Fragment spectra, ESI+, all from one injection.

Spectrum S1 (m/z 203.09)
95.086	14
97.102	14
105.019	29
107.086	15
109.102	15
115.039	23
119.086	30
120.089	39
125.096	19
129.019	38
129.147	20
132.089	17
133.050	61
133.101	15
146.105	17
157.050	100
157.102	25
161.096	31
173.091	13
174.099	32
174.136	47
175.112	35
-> By mass alone: 157.102 C12H13+, 119.086 C9H11+, 105.019 C3H5O4+. Elutes at 32.0 min.

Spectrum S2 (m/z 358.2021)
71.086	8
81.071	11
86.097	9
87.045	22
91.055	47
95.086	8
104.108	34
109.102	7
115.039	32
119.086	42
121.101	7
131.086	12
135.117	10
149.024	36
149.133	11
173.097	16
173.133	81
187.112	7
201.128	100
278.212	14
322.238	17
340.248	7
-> By mass alone: 173.133 C13H17+, 119.086 C9H11+, 91.055 C7H7+. Often a marker: 91.055 (benzyl or tropylium); isomers are possible. Elutes at 32.0 min.

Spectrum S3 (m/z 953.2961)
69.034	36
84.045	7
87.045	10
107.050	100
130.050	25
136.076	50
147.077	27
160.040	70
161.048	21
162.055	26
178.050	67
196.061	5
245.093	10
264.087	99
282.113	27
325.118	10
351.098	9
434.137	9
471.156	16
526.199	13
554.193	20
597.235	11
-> By mass alone: 147.077 C5H11N2O3+, 107.050 C7H7O+, 69.034 C4H5O+. Elutes at 32.0 min.

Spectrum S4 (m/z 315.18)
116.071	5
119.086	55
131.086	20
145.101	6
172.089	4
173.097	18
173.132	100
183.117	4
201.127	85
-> By mass alone: 119.086 C9H11+. Elutes at 32.0 min.

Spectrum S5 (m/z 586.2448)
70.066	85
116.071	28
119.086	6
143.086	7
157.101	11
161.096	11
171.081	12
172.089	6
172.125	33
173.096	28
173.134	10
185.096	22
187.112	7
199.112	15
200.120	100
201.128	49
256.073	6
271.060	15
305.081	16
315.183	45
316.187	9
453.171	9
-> By mass alone: 157.101 C12H13+, 116.071 C5H10NO2+, 70.066 C4H8N+. Often a marker: 70.066 (proline immonium); isomers are possible. Elutes at 32.0 min.

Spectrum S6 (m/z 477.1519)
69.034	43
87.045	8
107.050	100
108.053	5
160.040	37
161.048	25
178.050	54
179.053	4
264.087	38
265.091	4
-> By mass alone: 107.050 C7H7O+, 87.045 C4H7O2+, 69.034 C4H5O+. Elutes at 32.1 min.

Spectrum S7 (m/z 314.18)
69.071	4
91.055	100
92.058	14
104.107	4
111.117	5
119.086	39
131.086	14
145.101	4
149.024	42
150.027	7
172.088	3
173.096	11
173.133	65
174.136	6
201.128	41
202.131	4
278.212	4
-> By mass alone: 119.086 C9H11+, 111.117 C8H15+, 91.055 C7H7+. Often a marker: 91.055 (benzyl or tropylium); isomers are possible. Elutes at 32.1 min.

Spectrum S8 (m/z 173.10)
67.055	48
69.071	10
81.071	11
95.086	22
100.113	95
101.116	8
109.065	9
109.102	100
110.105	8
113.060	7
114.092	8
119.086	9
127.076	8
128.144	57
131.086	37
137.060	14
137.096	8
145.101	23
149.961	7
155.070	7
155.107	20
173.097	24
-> By mass alone: 109.102 C8H13+, 100.113 C6H14N+, 67.055 C5H7+. Elutes at 32.1 min.

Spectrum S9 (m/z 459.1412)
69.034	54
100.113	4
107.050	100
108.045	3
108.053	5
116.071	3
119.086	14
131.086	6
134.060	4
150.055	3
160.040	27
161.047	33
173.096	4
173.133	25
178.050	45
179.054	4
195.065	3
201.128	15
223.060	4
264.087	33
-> By mass alone: 173.133 C13H17+, 107.050 C7H7O+, 69.034 C4H5O+. Elutes at 32.1 min.

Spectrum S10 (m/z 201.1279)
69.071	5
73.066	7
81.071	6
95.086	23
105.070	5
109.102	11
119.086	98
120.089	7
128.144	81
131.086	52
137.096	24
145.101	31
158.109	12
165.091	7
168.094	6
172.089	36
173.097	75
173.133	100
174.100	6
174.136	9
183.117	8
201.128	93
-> By mass alone: 173.133 C13H17+, 128.144 C8H18N+, 119.086 C9H11+. Elutes at 32.2 min.

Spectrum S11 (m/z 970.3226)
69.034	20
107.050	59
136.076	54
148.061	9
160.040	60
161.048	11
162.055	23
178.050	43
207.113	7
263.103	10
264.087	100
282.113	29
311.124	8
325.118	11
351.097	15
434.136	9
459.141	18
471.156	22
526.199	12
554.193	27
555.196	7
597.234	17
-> By mass alone: 107.050 C7H7O+, 69.034 C4H5O+. Elutes at 32.2 min.

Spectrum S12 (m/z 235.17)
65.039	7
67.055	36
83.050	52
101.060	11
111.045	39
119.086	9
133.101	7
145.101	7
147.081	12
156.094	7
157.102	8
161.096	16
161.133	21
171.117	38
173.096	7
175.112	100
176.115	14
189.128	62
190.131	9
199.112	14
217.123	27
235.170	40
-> By mass alone: 111.045 C6H7O2+, 83.050 C5H7O+, 67.055 C5H7+. Elutes at 32.2 min.

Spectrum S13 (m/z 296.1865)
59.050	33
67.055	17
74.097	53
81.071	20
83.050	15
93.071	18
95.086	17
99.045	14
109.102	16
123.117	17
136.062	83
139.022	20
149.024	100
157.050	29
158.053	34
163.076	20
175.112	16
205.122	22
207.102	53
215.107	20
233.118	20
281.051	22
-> By mass alone: 81.071 C6H9+, 74.097 C4H12N+, 59.050 C3H7O+. Elutes at 32.2 min.

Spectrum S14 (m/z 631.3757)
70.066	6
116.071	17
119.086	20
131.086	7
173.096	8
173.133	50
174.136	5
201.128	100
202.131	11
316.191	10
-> By mass alone: 173.133 C13H17+, 119.086 C9H11+, 116.071 C5H10NO2+. Elutes at 32.2 min.

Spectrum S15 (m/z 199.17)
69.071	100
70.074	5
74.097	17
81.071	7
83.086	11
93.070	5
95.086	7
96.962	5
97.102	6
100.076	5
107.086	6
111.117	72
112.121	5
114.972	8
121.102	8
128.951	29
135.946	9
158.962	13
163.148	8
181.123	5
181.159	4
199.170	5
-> By mass alone: 111.117 C8H15+, 83.086 C6H11+, 69.071 C5H9+. Elutes at 32.2 min.

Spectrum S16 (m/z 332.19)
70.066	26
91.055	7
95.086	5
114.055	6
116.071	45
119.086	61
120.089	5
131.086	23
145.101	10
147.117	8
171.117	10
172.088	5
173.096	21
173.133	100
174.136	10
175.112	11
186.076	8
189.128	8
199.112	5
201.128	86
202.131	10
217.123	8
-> By mass alone: 173.133 C13H17+, 119.086 C9H11+, 116.071 C5H10NO2+. Elutes at 32.2 min.

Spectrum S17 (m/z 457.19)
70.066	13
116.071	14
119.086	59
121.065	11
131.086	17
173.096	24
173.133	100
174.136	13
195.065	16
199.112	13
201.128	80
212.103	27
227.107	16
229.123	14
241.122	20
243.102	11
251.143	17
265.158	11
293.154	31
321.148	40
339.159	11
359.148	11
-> By mass alone: 173.133 C13H17+, 131.086 C10H11+, 119.086 C9H11+. Elutes at 32.2 min.

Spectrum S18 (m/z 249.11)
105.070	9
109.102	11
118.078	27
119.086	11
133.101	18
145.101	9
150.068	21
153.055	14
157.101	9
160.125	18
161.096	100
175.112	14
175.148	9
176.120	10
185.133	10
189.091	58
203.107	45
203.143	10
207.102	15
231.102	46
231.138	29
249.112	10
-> By mass alone: 133.101 C10H13+, 119.086 C9H11+, 109.102 C8H13+. Elutes at 32.2 min.

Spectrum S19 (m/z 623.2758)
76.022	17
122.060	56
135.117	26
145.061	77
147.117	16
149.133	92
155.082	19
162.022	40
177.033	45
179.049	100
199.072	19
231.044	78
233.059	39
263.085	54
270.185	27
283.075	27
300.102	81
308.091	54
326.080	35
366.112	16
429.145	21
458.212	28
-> By mass alone: 147.117 C11H15+, 145.061 C5H9N2O3+, 122.060 C7H8NO+. Elutes at 32.2 min.

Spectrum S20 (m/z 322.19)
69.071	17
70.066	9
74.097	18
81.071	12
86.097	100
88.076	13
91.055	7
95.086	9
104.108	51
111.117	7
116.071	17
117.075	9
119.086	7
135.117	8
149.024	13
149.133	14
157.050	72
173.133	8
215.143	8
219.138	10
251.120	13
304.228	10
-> By mass alone: 104.108 C5H14NO+, 86.097 C5H12N+, 74.097 C4H12N+. Often a marker: 104.108 (choline), 86.097 (leucine or isoleucine immonium); isomers are possible. Elutes at 32.3 min.

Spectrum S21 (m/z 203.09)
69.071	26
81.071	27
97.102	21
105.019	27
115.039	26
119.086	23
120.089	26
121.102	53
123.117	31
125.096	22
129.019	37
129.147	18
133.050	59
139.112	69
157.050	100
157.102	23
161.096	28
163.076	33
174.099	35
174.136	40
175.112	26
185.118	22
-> By mass alone: 157.102 C12H13+, 115.039 C5H7O3+, 105.019 C3H5O4+. Elutes at 32.3 min.

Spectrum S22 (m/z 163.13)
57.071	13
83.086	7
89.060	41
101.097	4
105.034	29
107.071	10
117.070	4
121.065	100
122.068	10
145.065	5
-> Unassigned. Elutes at 32.4 min.

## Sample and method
Organism: Aspergillus aculeatus
Mass spectrometer: Q Exactive
Study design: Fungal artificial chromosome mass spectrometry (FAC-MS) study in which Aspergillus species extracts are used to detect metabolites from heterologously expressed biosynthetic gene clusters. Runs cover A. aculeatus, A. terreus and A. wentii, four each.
Study: FAC-MS A terreus
Keywords: FAC-MS
Repository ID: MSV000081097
